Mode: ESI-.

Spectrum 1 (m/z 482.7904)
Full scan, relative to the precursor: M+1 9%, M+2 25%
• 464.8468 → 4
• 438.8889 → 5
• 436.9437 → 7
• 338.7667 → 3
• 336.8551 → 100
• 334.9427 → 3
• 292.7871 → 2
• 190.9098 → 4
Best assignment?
Likely inorganic or metal-containing ion. (p = 0.65). tR 5.1 min. Energy setting: 35.

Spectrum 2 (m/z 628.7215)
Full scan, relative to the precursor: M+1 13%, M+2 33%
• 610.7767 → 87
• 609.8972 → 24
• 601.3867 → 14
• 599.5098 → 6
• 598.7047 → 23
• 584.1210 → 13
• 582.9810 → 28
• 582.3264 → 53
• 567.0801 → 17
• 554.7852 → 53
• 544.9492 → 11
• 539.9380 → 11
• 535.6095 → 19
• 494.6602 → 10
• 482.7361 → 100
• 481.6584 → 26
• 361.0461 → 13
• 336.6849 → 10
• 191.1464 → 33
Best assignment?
Likely inorganic or metal-containing ion. (p = 0.65). tR 5.1 min. Energy setting: 35.

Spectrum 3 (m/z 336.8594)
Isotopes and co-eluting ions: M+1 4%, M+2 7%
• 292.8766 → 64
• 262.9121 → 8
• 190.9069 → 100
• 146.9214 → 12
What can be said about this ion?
Likely inorganic or metal-containing ion. (p = 0.80). tR 5.0 min. Energy setting: 35.

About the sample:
Listed for the study as a whole: Petroselinum crispum, blank sample
Mass spectrometer: LTQ-FT (Thermo Fisher Scientific)
This injection: organism: Petroselinum crispum; tissue: root; treatment: cultivation shelf grown; cultivar: Paramount
Dataset: LC-MS analysis of parsley
